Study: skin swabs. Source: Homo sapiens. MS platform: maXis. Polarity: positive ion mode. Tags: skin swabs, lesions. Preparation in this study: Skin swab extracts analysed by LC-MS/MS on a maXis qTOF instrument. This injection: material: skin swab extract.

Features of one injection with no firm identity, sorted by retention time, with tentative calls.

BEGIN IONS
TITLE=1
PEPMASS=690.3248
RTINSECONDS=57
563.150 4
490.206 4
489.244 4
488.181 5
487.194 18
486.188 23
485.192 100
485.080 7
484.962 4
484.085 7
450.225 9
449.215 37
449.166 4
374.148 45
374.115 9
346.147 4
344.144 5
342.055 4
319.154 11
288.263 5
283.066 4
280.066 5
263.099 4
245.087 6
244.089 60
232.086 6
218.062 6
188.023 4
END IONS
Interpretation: Tentative formulas, best first: C39H48NO10+, score 0.08.

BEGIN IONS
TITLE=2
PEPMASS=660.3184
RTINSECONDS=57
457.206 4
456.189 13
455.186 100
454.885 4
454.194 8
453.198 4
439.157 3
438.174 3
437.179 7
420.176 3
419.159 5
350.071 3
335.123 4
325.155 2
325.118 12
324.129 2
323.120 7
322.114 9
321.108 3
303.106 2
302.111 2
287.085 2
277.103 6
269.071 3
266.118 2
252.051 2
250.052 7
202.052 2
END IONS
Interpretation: Tentative formulas, best first: C38H46NO9+, score 0.10; C31H50NO14+, score 0.09.

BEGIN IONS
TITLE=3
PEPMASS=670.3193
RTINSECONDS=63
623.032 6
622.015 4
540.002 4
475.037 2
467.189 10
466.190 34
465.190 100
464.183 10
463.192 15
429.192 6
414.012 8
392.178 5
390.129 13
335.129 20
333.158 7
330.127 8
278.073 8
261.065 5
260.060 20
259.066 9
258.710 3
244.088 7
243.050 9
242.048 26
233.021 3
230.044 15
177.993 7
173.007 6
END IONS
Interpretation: Tentative formulas, best first: C36H48NO11+, score 0.13.

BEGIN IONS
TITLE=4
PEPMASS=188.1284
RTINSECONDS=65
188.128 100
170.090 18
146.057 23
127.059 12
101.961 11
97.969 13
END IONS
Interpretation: Tentative composition C9H18NO3+. A better scan would help confirm this.

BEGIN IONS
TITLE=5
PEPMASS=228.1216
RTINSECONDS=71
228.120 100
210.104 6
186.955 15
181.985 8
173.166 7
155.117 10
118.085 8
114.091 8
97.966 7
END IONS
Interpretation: Composition C9H19NNaO4+; not identified further. Another ion of the same compound would help confirm this.

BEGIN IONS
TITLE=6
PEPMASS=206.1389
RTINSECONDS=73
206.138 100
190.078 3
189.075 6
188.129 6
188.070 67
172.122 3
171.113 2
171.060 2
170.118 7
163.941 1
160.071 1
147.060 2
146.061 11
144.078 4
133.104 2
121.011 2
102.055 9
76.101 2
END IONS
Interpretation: Tentative composition C9H20NO4+.

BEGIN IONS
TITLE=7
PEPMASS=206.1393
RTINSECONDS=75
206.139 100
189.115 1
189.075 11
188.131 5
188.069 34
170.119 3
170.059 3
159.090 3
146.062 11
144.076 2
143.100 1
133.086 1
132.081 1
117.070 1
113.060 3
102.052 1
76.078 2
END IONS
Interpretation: Composition C9H20NO4+; not identified further.

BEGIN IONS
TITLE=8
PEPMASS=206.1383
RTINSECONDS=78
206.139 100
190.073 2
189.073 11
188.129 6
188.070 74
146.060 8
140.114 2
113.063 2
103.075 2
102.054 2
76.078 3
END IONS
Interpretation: Tentative composition C9H20NO4+.

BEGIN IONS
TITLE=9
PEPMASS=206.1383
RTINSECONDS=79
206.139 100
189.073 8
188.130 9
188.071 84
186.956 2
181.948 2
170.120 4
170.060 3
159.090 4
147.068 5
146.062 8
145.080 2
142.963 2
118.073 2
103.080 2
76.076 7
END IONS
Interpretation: Composition C9H20NO4+; not identified further.

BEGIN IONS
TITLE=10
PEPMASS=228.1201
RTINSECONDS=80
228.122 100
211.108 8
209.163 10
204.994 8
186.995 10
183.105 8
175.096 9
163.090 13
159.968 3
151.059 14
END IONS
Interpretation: Composition C9H19NNaO4+; not identified further. Another ion of the same compound would help confirm this.

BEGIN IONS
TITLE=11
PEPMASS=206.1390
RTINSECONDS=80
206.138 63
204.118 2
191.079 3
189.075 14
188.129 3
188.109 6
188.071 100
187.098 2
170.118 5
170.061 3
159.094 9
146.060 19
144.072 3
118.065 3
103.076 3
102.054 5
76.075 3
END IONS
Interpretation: Composition C9H20NO4+; not identified further. Some main peaks are unassigned, so the spectrum may be mixed.

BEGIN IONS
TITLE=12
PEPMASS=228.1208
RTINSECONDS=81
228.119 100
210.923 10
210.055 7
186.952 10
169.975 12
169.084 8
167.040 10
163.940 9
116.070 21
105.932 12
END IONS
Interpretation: Composition C9H19NNaO4+; not identified further. Another ion of the same compound would help confirm this.

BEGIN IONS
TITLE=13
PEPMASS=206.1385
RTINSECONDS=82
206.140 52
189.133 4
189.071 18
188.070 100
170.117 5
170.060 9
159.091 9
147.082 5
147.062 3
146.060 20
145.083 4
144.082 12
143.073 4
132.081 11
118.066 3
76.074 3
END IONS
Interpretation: Composition C9H20NO4+; not identified further. Some main peaks are unassigned, so the spectrum may be mixed.

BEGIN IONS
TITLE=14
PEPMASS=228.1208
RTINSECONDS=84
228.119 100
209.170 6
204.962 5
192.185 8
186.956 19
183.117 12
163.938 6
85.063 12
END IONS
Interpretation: Composition C9H19NNaO4+; not identified further. Another ion of the same compound would help confirm this.

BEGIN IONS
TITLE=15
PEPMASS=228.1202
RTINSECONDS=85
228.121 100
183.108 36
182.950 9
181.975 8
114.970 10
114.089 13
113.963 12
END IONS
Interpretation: Composition C9H19NNaO4+; not identified further. Another ion of the same compound would help confirm this.

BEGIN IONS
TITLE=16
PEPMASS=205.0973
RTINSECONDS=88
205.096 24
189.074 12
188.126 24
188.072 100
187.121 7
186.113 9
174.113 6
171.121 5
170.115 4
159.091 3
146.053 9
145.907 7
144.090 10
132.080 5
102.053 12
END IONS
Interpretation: C11H13N2O2+; most likely C11H12N2O2 as [M+H]+. No structure assigned. A better scan would help confirm this.
Peaks: 102.053 = C4H8NO2+ (loss of C7H5N); 132.080 = C9H10N+ (loss of C2H3NO2); 188.072 = C11H10NO2+ (loss of NH3); 205.096 = precursor
Ranked candidates for C11H12N2O2 [M+H]+: 2-(1H-indol-3-ylmethylamino)acetic acid, O=C(O)CNCc1c[nH]c2ccccc12: 0.12; Tryptophan, NC(Cc1c[nH]c2ccccc12)C(=O)O: 0.12; Isotryptophan, NC(Cc1cc2ccccc2[nH]1)C(=O)O: 0.07; other: 0.69

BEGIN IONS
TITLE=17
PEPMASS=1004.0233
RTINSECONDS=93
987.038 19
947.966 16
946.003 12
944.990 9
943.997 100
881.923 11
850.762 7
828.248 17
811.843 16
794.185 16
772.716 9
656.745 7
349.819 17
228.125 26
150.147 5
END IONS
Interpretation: Losses from the precursor: C4H8 to 947.966, C2H4O2 to 943.997.

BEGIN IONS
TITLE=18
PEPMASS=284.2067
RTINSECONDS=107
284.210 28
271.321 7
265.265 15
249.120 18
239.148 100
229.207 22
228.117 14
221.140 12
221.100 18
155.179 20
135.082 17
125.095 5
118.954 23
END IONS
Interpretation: C12H30NO6+; most likely C12H26O6 as [M+NH4]+. No structure assigned. A better scan would help confirm this.
Peaks: 125.095 = C8H13O+ (loss of C4H17NO5); 135.082 = C9H11O+ (loss of C3H19NO5); 155.179 = C11H23+ (loss of CH7NO6); 221.140 = C10H21O5+ (loss of C2H9NO); 239.148 = C10H23O6+ (loss of C2H7N); 284.210 = precursor
Ranked candidates for C12H26O6 [M+NH4]+: 3,6,9,12,15-Pentaoxaheptadecan-1-ol, CCOCCOCCOCCOCCOCCO: 0.49; other: 0.51

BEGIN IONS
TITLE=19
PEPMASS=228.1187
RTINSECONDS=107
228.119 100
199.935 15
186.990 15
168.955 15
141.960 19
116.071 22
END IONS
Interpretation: Tentative composition C9H19NNaO4+. Another ion of the same compound would help confirm this.
